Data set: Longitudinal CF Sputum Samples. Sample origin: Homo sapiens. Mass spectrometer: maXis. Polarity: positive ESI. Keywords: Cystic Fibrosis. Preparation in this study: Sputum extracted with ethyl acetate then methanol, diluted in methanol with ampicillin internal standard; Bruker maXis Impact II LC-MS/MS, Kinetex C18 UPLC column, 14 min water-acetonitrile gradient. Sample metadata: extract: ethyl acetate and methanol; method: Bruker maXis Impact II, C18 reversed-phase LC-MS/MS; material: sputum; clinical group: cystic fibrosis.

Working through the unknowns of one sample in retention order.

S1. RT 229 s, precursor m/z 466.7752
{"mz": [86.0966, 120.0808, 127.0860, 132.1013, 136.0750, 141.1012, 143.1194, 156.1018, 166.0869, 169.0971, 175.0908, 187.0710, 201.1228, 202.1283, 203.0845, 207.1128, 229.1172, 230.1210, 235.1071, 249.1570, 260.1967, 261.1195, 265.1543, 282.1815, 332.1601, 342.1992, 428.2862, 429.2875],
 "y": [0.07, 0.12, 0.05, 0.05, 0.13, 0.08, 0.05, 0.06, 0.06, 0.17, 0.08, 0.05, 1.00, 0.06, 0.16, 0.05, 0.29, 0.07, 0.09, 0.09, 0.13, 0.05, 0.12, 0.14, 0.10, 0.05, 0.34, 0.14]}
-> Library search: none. No formula scored well. Low-mass fragments fit 156.1018 C8H14NO2+, 120.0808 C8H10N+, 86.0966 C5H12N+.

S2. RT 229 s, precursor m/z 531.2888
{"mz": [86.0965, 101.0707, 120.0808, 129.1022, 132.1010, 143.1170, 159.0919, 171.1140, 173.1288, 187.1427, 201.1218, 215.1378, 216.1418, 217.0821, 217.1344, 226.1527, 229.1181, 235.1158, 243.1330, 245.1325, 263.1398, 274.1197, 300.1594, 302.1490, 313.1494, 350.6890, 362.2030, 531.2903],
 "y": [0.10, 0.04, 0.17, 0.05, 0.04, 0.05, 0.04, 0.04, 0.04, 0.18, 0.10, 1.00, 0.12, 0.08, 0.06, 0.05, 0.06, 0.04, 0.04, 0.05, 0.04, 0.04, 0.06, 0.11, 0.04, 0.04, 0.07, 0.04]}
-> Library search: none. No formula scored well. Low-mass fragments fit 129.1022 C6H13N2O+, 120.0808 C8H10N+, 86.0965 C5H12N+. Possible markers: 120.0808 (phenylalanine immonium).

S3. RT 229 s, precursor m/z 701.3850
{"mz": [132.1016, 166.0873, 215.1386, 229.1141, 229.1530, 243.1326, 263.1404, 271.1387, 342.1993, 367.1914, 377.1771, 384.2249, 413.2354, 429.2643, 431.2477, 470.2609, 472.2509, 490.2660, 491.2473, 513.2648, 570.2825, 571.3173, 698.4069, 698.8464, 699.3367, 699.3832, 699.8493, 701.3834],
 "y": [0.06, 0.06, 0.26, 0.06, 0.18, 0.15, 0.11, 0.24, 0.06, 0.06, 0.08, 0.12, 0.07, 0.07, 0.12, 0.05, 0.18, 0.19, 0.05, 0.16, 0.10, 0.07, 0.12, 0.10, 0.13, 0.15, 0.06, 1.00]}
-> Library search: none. Tentative formulas, best first: C41H51F2N4O4+ 0.39; C38H52F3N4O5+ 0.20. Low-mass fragments fit 132.1016 C6H14NO2+.

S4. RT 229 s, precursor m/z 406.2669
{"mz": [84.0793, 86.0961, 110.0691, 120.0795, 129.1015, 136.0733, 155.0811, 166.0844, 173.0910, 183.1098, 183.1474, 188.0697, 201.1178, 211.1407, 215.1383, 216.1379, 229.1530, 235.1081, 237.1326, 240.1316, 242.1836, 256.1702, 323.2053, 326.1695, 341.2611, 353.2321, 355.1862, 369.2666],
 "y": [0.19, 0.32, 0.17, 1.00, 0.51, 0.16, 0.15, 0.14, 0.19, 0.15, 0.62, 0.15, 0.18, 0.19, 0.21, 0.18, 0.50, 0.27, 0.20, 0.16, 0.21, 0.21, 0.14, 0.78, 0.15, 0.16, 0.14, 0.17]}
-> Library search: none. No formula scored well. Low-mass fragments fit 173.0910 C7H13N2O3+, 86.0961 C5H12N+. Possible markers: 86.0961 (leucine or isoleucine immonium).

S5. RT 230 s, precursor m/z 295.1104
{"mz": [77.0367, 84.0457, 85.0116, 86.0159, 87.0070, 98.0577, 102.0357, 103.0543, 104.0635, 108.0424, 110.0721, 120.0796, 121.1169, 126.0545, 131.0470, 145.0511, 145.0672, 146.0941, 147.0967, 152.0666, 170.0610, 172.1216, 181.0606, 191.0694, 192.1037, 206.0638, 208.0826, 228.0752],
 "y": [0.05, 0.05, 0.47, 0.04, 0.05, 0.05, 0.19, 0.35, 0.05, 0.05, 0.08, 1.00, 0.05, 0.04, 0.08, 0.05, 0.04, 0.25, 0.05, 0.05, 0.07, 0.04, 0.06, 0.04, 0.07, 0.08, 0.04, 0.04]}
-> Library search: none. No formula scored well. Low-mass fragments fit 120.0796 C8H10N+, 103.0543 C8H7+, 87.0070 C3H3O3+. Possible markers: 120.0796 (phenylalanine immonium).

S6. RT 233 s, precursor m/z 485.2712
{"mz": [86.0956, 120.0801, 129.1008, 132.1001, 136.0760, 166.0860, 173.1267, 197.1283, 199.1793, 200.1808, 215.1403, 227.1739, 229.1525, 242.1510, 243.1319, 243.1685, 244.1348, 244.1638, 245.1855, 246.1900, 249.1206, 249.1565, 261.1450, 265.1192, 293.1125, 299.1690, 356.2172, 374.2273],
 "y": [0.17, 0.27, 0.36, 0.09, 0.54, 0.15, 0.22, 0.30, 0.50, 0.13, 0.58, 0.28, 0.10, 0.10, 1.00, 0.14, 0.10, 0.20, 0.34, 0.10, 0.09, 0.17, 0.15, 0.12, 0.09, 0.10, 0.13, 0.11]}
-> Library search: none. No formula scored well. Low-mass fragments fit 136.0760 C8H10NO+, 120.0801 C8H10N+, 86.0956 C5H12N+. Possible markers: 136.0760 (tyrosine immonium), 120.0801 (phenylalanine immonium), 86.0956 (leucine or isoleucine immonium).

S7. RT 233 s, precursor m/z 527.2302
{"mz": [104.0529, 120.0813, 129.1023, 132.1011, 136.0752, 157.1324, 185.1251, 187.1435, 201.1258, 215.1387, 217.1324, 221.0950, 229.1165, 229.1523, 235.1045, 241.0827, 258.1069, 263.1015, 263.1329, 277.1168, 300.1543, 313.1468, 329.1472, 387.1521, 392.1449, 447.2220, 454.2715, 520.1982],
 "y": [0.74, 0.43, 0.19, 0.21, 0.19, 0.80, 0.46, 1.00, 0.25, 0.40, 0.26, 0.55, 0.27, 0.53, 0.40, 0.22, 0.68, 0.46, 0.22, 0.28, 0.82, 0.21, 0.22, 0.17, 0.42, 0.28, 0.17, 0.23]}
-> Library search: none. No formula scored well. Low-mass fragments fit 129.1023 C6H13N2O+, 120.0813 C8H10N+. Possible markers: 120.0813 (phenylalanine immonium).

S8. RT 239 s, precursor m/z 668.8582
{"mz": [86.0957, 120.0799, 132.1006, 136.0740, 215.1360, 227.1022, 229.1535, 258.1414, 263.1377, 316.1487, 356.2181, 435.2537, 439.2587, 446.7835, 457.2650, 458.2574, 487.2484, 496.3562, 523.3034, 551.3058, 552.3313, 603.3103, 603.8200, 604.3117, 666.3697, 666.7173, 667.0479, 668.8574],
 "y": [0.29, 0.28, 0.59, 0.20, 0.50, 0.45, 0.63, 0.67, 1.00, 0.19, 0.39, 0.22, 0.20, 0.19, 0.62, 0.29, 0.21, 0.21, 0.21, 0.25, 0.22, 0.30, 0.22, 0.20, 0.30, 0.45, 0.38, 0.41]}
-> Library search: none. No formula scored well. Low-mass fragments fit 120.0799 C8H10N+, 86.0957 C5H12N+. Possible markers: 120.0799 (phenylalanine immonium), 86.0957 (leucine or isoleucine immonium).

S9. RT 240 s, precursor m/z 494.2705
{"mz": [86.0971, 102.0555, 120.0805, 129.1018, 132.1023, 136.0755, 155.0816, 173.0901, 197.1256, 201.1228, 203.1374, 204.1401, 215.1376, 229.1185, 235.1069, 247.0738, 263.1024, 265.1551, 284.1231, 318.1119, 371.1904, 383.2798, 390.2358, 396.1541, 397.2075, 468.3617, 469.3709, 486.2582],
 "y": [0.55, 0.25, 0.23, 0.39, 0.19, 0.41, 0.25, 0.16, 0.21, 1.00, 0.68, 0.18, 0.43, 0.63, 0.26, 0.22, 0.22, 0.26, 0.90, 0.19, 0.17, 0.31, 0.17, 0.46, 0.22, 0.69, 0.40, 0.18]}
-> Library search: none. No formula scored well. Low-mass fragments fit 136.0755 C8H10NO+, 132.1023 C6H14NO2+, 120.0805 C8H10N+, 102.0555 C4H8NO2+, 86.0971 C5H12N+. Possible markers: 136.0755 (tyrosine immonium), 120.0805 (phenylalanine immonium), 86.0971 (leucine or isoleucine immonium).

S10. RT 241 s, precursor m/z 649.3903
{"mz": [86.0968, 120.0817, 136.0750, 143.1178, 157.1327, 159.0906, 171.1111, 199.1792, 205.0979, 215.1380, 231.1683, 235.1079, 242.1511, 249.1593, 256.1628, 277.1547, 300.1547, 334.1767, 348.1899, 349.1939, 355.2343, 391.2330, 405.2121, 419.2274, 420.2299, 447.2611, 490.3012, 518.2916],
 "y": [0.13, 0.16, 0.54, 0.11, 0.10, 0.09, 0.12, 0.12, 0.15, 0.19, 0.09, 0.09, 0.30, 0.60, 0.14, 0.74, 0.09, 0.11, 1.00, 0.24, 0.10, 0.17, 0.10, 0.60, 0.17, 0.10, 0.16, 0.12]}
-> Tentatively CC(C)CC(NC(=O)C(NC(=O)C(C)NC(=O)C(C)NC(=O)C(CC(C)C)NC(=O)C(N)Cc1ccc(O)cc1)C(C)C)C(=O)O or a related isomer (C32H52N6O8, [M+H]+).
Peak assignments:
- 490.3012: C25H40N5O5+
- 419.2274: C21H31N4O5+
- 405.2121: C20H29N4O5+
- 348.1899: C18H26N3O4+
- 300.1547: C13H22N3O5+
- 277.1547: C15H21N2O3+
- 256.1628: C10H20N6O2+•
- 249.1593: C14H21N2O2+
- 235.1079: C12H15N2O3+
- 215.1380: C10H19N2O3+
- 199.1792: C11H23N2O+
- 159.0906: C10H11N2+
- 157.1327: C8H17N2O+
- 143.1178: C7H15N2O+
- 136.0750: C8H10NO+
- 86.0968: C5H12N+
Structure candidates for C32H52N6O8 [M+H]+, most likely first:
- CC(C)CC(NC(=O)C(NC(=O)C(C)NC(=O)C(C)NC(=O)C(CC(C)C)NC(=O)C(N)Cc1ccc(O)cc1)C(C)C)C(=O)O: 0.20
- something else: 0.80

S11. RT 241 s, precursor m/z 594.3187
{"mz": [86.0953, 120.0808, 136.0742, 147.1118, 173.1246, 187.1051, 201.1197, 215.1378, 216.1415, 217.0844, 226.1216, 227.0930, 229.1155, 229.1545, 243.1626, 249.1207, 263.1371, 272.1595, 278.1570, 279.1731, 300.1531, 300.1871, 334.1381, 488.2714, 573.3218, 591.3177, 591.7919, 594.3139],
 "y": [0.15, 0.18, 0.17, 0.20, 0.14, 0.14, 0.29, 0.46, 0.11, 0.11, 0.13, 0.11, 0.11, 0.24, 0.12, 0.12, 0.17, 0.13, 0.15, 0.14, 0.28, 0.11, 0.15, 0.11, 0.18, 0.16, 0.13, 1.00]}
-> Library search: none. No formula scored well. Low-mass fragments fit 147.1118 C6H15N2O2+, 120.0808 C8H10N+. Possible markers: 120.0808 (phenylalanine immonium).

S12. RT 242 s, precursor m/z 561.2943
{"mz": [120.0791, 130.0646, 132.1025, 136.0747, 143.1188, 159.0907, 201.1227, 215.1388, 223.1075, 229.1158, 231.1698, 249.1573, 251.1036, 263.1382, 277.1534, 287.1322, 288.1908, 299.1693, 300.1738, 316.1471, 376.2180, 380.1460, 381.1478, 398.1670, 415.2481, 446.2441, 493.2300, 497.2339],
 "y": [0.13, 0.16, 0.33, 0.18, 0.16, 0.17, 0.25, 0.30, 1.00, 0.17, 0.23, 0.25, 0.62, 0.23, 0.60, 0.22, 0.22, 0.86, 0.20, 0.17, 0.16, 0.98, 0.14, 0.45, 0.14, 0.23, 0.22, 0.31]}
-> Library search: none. No formula scored well. Precursor loses C5H8 to 493.2300. Low-mass fragments fit 159.0907 C10H11N2+, 130.0646 C9H8N+. Possible markers: 159.0907 (tryptophan immonium), 130.0646 (indole methylene).

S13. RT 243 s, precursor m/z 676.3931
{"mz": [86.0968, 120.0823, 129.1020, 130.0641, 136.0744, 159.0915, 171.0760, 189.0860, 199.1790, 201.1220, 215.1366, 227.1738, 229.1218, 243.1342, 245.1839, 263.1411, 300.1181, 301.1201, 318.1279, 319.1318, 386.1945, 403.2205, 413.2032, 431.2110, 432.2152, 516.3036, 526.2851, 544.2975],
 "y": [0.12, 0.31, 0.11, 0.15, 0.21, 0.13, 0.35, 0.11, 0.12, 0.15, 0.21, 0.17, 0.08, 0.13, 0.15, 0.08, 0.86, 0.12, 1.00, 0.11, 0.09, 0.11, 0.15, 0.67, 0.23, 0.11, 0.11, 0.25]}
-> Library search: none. No formula scored well. Low-mass fragments fit 171.0760 C7H11N2O3+, 159.0915 C10H11N2+, 130.0641 C9H8N+, 129.1020 C6H13N2O+, 86.0968 C5H12N+. Possible markers: 130.0641 (indole methylene).

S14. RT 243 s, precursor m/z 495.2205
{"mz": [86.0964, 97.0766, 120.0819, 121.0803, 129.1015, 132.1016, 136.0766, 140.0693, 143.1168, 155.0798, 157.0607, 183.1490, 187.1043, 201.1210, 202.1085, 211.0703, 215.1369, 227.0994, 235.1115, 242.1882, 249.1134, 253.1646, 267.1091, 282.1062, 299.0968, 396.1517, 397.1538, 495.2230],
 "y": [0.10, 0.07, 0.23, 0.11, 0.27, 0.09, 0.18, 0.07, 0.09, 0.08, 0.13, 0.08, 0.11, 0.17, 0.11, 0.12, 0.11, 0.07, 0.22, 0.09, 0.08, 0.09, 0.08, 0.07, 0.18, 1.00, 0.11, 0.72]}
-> Ion C24H32N4NaO6+, likely [M+Na]+ of C24H32N4O6; structure open. Another ion of the same compound would help confirm this.
Peak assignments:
- 495.2230: C24H32N4NaO6+ precursor
- 396.1517: C19H23N3NaO5+
- 249.1134: C15H13N4+
- 242.1882: C15H25NNa+
- 235.1115: C17H15O+
- 227.0994: C8H16N2NaO4+
- 215.1369: C8H20N2NaO3+
- 211.0703: C9H11N2O4+
- 202.1085: C12H14N2O+•
- 201.1210: C7H18N2NaO3+
- 187.1043: C6H16N2NaO3+
- 183.1490: C10H19N2O+
- 157.0607: C6H9N2O3+
- 143.1168: C7H15N2O+
- 132.1016: C6H14NO2+
- 129.1015: C6H13N2O+
- 97.0766: C5H9N2+
- 86.0964: C5H12N+

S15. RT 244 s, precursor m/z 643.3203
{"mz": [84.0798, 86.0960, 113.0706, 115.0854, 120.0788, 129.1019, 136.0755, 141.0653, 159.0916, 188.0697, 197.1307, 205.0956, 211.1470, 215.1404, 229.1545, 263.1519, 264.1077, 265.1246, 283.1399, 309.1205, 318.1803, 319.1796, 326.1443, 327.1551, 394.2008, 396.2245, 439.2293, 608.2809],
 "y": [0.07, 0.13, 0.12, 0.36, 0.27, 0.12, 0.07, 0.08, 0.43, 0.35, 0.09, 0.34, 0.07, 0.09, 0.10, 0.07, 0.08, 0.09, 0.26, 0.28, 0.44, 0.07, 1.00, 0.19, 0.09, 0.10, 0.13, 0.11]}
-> Best ion formula, uncertain: C30H43N8O8+.
Peak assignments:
- 608.2809: C30H38N7O7+
- 394.2008: C24H28NO4+
- 326.1443: C13H20N5O5+
- 319.1796: C21H23N2O+
- 318.1803: C17H24N3O3+
- 309.1205: C14H13N8O+
- 265.1246: C7H17N6O5+
- 229.1545: C11H21N2O3+
- 211.1470: C16H19+
- 188.0697: C11H10NO2+
- 159.0916: C10H11N2+
- 141.0653: C6H9N2O2+
- 136.0755: C8H10NO+
- 129.1019: C6H13N2O+
- 115.0854: C5H11N2O+
- 113.0706: C5H9N2O+
- 86.0960: C5H12N+
- 84.0798: C5H10N+

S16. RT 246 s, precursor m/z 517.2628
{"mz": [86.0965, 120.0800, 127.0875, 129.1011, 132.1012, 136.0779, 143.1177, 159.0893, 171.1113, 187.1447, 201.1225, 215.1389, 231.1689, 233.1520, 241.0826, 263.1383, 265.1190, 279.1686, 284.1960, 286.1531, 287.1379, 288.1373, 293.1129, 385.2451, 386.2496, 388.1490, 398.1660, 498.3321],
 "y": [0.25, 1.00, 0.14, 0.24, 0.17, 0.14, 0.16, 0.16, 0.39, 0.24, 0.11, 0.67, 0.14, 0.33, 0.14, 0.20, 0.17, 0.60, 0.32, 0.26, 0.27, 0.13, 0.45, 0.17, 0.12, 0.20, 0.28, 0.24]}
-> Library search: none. No formula scored well. Low-mass fragments fit 143.1177 C7H15N2O+, 120.0800 C8H10N+, 86.0965 C5H12N+. Possible markers: 120.0800 (phenylalanine immonium), 86.0965 (leucine or isoleucine immonium).

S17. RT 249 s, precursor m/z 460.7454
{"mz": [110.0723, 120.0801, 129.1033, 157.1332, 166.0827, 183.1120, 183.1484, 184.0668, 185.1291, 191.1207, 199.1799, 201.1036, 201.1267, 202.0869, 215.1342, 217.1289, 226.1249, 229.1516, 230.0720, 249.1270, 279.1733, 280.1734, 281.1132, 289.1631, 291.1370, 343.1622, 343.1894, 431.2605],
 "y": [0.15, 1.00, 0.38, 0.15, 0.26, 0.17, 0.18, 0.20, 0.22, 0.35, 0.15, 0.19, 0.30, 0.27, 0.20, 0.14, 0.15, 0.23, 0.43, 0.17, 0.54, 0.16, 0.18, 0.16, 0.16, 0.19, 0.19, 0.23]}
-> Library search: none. No formula scored well. Low-mass fragments fit 157.1332 C8H17N2O+, 120.0801 C8H10N+. Possible markers: 120.0801 (phenylalanine immonium).

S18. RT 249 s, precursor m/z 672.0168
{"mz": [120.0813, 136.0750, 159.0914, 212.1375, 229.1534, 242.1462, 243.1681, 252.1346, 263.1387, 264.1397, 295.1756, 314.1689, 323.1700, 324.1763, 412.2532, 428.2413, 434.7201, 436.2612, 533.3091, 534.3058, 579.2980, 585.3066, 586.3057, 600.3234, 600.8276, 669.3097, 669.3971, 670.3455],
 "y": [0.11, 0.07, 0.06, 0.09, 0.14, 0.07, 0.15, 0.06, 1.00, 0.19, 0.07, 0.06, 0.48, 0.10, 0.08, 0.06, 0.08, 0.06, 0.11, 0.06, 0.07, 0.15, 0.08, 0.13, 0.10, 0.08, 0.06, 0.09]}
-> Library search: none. No formula scored well. Low-mass fragments fit 159.0914 C10H11N2+, 120.0813 C8H10N+.

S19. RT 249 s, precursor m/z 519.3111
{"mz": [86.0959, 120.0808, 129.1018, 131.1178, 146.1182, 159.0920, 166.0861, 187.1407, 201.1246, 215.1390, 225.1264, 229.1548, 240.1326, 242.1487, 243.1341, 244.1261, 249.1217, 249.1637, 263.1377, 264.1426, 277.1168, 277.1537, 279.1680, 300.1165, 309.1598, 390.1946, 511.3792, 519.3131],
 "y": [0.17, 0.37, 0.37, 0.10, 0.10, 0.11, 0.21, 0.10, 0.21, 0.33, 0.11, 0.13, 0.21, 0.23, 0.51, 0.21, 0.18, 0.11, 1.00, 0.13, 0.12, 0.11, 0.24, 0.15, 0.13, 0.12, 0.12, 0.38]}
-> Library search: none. No formula scored well. Low-mass fragments fit 131.1178 C6H15N2O+, 120.0808 C8H10N+, 86.0959 C5H12N+. Possible markers: 120.0808 (phenylalanine immonium), 86.0959 (leucine or isoleucine immonium).
